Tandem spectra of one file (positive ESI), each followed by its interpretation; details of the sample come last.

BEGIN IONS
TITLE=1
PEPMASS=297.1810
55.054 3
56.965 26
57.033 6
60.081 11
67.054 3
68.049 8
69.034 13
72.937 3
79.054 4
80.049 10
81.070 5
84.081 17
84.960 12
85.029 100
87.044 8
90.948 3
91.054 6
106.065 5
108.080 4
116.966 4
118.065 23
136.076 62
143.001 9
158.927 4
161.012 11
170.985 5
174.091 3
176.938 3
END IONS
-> Likely formula C15H24N2O4 ([M+H]+, ion C15H25N2O4+). Likely class: Fatty Acyls. (p = 0.84). Energy setting: 60.
Possible structures for C15H24N2O4 [M+H]+ (probability): C[N+](C)(C)CC(CC(=O)[O-])OC(=O)CCCn1cccc1 (in silico) (14%) | not listed (86%)
Peak formulas, by exact mass: 57.033: C3H5O+ | 60.081: C3H10N+ | 68.049: C4H6N+ | 69.034: C4H5O+ | 80.049: C5H6N+ | 81.070: C6H9+ | 84.081: C5H10N+ | 85.029: C4H5O2+ | 87.044: C4H7O2+ | 91.054: C7H7+ | 106.065: C7H8N+ | 118.065: C8H8N+ | 136.076: C8H10NO+

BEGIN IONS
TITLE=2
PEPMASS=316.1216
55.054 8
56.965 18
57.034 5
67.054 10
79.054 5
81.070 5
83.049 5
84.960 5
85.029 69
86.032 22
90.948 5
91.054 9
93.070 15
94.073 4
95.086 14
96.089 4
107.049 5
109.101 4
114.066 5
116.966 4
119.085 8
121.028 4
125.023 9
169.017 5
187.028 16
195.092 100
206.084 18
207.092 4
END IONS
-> Best ion formula, uncertain: C14H22NO5S+. This scan alone may not settle the call. (p = 0.88). Energy setting: 60.
Peak formulas, by exact mass: 55.054: C4H7+ | 57.034: C3H5O+ | 67.054: C5H7+ | 79.054: C6H7+ | 81.070: C6H9+ | 83.049: C5H7O+ | 85.029: C4H5O2+ | 91.054: C7H7+ | 93.070: C7H9+ | 95.086: C7H11+ | 107.049: C7H7O+ | 119.085: C9H11+ | 121.028: C7H5O2+ | 125.023: C6H5O3+ | 169.017: C4H9O5S+

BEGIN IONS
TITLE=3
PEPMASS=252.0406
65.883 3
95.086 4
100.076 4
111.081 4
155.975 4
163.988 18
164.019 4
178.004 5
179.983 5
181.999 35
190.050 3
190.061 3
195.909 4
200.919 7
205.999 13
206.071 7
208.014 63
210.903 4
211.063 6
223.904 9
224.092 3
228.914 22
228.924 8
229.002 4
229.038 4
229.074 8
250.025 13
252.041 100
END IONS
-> Mass differences fit C2H6O to 205.999. Energy setting: 20.

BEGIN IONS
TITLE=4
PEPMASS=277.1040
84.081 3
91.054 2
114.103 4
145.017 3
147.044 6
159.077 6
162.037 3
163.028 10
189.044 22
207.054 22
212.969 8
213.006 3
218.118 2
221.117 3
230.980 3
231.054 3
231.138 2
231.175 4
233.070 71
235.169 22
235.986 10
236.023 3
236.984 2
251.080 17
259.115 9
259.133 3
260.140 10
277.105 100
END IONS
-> Fragments with one fitting formula: 159.077 C6H11N2O3+, 114.103 C5H12N3+. Energy setting: 20.

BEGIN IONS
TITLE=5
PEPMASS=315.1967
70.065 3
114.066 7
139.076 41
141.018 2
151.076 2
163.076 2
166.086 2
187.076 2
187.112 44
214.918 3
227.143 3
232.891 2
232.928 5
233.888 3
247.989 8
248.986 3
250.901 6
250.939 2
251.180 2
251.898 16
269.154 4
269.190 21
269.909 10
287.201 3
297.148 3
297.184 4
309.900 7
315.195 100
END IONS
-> [M+H]+ of C20H26O3; a weak lead is CC(C)c1ccc2c(c1)C(=O)CC1C(C)(C(=O)O)CCCC21C or something close to it. This scan alone may not settle the call. (p = 0.52). Energy setting: 20.
Possible structures for C20H26O3 [M+H]+ (probability): CC(C)c1ccc2c(c1)C(=O)CC1C(C)(C(=O)O)CCCC21C (17%) | not listed (83%)
Peak formulas, by exact mass: 139.076: C8H11O2+ | 151.076: C9H11O2+ | 163.076: C10H11O2+ | 187.076: C12H11O2+ | 187.112: C13H15O+ | 227.143: C16H19O+ | 251.180: C19H23+ | 269.154: C18H21O2+ | 269.190: C19H25O+ | 287.201: C19H27O2+ | 315.195: C20H27O3+ (precursor)

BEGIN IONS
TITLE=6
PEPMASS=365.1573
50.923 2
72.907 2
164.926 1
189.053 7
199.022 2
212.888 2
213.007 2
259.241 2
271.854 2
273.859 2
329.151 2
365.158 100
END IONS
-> Best ion formula, uncertain: C14H30KO8+. This ion alone may not settle the call. Energy setting: 20.

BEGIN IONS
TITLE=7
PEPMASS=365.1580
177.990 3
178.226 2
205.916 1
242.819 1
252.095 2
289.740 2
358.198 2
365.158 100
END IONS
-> Best ion formula, uncertain: C14H30KO8+. This ion alone may not settle the call. Energy setting: 20.

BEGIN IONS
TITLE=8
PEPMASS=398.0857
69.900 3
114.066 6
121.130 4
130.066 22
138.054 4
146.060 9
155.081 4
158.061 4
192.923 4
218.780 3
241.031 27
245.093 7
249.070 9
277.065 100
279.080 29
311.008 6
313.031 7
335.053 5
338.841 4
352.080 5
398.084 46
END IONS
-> Tentatively NC(CSSCC(NC(=O)Cc1c[nH]c2ccccc12)C(=O)O)C(=O)O (C16H19N3O5S2, [M+H]+). Likely class: Carboxylic acids and derivatives. (p = 0.56). Energy setting: 20.
Possible structures for C16H19N3O5S2 [M+H]+ (probability): NC(CSSCC(NC(=O)Cc1c[nH]c2ccccc12)C(=O)O)C(=O)O (56%) | not listed (44%)
Peak formulas, by exact mass: 114.066: C4H8N3O+ | 130.066: C9H8N+ | 146.060: C9H8NO+ | 158.061: C10H8NO+ | 245.093: C13H13N2O3+ | 249.070: C12H13N2O2S+ | 277.065: C13H13N2O3S+ | 279.080: C13H15N2O3S+ | 313.031: C12H13N2O4S2+ | 335.053: C15H15N2O3S2+ | 398.084: C16H20N3O5S2+ (precursor)

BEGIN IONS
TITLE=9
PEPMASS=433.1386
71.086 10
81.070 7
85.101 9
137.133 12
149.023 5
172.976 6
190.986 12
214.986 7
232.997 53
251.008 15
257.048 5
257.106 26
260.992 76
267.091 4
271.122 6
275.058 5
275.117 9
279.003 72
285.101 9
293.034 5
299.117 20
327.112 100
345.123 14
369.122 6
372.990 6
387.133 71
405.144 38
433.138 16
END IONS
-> Mass differences fit CO to 405.144, CH2O2 to 387.133, C6H8O6 to 257.106. Fragments with one fitting formula: 137.133 C10H17+, 85.101 C6H13+, 81.070 C6H9+, 71.086 C5H11+. Energy setting: 20.

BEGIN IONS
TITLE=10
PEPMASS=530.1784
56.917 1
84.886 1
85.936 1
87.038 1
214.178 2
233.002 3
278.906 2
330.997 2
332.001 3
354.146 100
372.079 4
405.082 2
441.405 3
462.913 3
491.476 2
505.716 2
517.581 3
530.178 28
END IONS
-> Mass differences fit C6H8O6 to 354.146. Ranked ion formulas (unconfirmed): C26H32N3O5S2+ (score 0.24, explains 49%). Energy setting: 20.

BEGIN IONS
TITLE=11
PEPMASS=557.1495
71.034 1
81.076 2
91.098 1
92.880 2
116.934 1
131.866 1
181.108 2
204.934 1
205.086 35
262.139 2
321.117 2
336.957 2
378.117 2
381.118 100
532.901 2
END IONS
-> Mass differences fit C6H8O6 to 381.118. Ranked ion formulas (unconfirmed): C29H25N4O6S+ (score 0.08, explains 70%). Energy setting: 20.

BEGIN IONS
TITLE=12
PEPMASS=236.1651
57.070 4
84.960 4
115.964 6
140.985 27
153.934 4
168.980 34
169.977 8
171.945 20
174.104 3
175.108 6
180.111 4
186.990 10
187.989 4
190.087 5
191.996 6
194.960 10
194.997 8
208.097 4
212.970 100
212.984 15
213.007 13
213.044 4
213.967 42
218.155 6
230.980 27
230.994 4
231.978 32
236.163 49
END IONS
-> Ion formula C14H22NO2+; adduct and structure open. This scan alone may not settle the call. Much of the strong signal is not assigned to this ion. Energy setting: 25.

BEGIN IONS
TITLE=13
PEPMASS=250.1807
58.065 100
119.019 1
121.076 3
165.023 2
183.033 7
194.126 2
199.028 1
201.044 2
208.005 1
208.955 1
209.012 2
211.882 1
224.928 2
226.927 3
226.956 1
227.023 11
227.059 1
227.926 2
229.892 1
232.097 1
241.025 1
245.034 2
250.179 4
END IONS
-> [M+H]+ of C15H23NO2, probably N,O-Desmethyltramadol, CN(C)CC1CCCCC1(O)c1cccc(O)c1. (p = 0.70). Energy setting: 25.
Possible structures for C15H23NO2 [M+H]+ (probability): N,O-Desmethyltramadol, CN(C)CC1CCCCC1(O)c1cccc(O)c1 (70%) | not listed (30%)
Peak formulas, by exact mass: 58.065: C3H8N+ dimethyliminium | 250.179: C15H24NO2+ (precursor)

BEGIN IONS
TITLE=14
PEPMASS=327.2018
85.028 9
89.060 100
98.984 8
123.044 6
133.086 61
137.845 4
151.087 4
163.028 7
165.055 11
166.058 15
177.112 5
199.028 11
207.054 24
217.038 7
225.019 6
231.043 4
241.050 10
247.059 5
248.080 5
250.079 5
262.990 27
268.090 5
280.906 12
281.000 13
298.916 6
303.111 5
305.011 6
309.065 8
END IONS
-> Tentatively heptaethylene glycol, OCCOCCOCCOCCOCCOCCOCCO (C14H30O8, [M+H]+). Likely class: Organooxygen compounds. (p = 0.62). Energy setting: 25.
Possible structures for C14H30O8 [M+H]+ (probability): heptaethylene glycol, OCCOCCOCCOCCOCCOCCOCCO (62%) | not listed (38%)
Peak formulas, by exact mass: 85.028: C4H5O2+ | 89.060: C4H9O2+ | 123.044: C7H7O2+ | 133.086: C6H13O3+ | 165.055: C9H9O3+ | 177.112: C8H17O4+

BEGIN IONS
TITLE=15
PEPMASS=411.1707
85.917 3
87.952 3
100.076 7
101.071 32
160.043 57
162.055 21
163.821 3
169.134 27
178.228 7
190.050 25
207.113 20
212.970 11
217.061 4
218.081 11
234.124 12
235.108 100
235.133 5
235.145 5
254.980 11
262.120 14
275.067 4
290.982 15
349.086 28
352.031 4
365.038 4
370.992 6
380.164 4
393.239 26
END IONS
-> Likely formula C18H26N4O5S ([M+H]+, ion C18H27N4O5S+). (p = 0.87). Energy setting: 25.
Possible structures for C18H26N4O5S [M+H]+ (probability): CCNC(=O)C(NC(=O)C(N)c1ccc(O)cc1)C1NC(C(=O)O)C(C)(C)S1 (in silico) (15%) | not listed (85%)
Peak formulas, by exact mass: 100.076: C5H10NO+ | 101.071: C4H9N2O+ | 160.043: C6H10NO2S+ | 162.055: C9H8NO2+ | 169.134: C9H17N2O+ | 190.050: C10H8NO3+ | 207.113: C11H15N2O2+ | 218.081: C12H12NO3+ | 234.124: C12H16N3O2+ | 235.108: C12H15N2O3+ | 235.133: C14H19O3+ | 235.145: C13H19N2O2+ | 262.120: C13H16N3O3+

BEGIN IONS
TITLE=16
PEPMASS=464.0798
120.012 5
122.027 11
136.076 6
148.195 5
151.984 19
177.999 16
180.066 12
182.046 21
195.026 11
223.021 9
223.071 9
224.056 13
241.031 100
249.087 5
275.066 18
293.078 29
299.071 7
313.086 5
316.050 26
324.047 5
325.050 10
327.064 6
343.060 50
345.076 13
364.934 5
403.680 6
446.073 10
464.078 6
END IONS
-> Likely formula C16H21N3O9S2 ([M+H]+, ion C16H22N3O9S2+). (p = 0.74). Energy setting: 25.
Peak formulas, by exact mass: 120.012: C3H6NO2S+ | 122.027: C3H8NO2S+ | 136.076: C8H10NO+ | 180.066: C9H10NO3+ | 182.046: C8H8NO4+ | 223.071: C10H11N2O4+ | 249.087: C12H13N2O4+ | 275.066: C13H11N2O5+ | 299.071: C12H15N2O5S+ | 313.086: C13H17N2O5S+ | 316.050: C12H14NO7S+ | 325.050: C13H13N2O6S+ | 343.060: C13H15N2O7S+ | 345.076: C13H17N2O7S+ | 464.078: C16H22N3O9S2+ (precursor)

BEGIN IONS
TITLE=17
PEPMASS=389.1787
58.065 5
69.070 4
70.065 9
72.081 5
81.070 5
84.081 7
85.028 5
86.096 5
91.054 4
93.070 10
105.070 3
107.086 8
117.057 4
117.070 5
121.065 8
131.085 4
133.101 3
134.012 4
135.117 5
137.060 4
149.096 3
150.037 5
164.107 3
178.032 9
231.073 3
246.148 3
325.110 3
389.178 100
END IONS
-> Fragments with one fitting formula: 164.107 C10H14NO+, 135.117 C10H15+, 133.101 C10H13+, 121.065 C8H9O+, 117.070 C9H9+, 107.086 C8H11+, 105.070 C8H9+, 93.070 C7H9+, 91.054 C7H7+, 86.096 C5H12N+, 85.028 C4H5O2+, 84.081 C5H10N+, 81.070 C6H9+, 72.081 C4H10N+, 70.065 C4H8N+, 69.070 C5H9+, 58.065 C3H8N+. Commonly read as 91.054 (benzyl or tropylium), 86.096 (leucine or isoleucine immonium), 84.081 (lysine or pipecolate immonium), though other structures fit. Energy setting: 50.

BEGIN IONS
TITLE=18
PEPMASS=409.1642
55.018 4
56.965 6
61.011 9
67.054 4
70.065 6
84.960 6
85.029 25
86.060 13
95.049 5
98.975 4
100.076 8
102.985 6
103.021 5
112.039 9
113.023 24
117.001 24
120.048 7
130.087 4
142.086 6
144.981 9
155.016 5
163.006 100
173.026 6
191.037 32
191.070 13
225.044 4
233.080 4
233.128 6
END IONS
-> Ranked ion formulas (unconfirmed): C16H29N2O8S+ (score 0.61, explains 85%). Under C16H29N2O8S+: peaks explained: 233.128 C13H17N2O2+, 225.044 C7H13O6S+, 191.070 C11H11O3+, 191.037 C7H11O4S+, 163.006 C5H7O4S+, 155.016 C7H7O2S+, 144.981 CH5O6S+, 142.086 C7H12NO2+, 130.087 C6H12NO2+, 120.048 C4H10NOS+, 117.001 C4H5O2S+, 113.023 C5H5O3+, 112.039 C5H6NO2+, 103.021 C4H7OS+, 102.985 C3H3O2S+, 100.076 C5H10NO+, 98.975 H3O4S+, 95.049 C6H7O+, 86.060 C4H8NO+, 85.029 C4H5O2+, 70.065 C4H8N+, 67.054 C5H7+, 61.011 C2H5S+, 55.018 C3H3O+. Energy setting: 60.

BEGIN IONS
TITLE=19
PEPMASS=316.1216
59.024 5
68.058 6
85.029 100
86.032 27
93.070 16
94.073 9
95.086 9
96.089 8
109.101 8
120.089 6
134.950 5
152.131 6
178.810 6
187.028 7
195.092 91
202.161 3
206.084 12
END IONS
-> Best ion formula, uncertain: C14H22NO5S+. This scan alone may not settle the call. (p = 0.89). Energy setting: 50.
Peak formulas, by exact mass: 85.029: C4H5O2+ | 93.070: C7H9+ | 95.086: C7H11+ | 109.101: C8H13+

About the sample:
Species named by the depositors: Homo sapiens
Study: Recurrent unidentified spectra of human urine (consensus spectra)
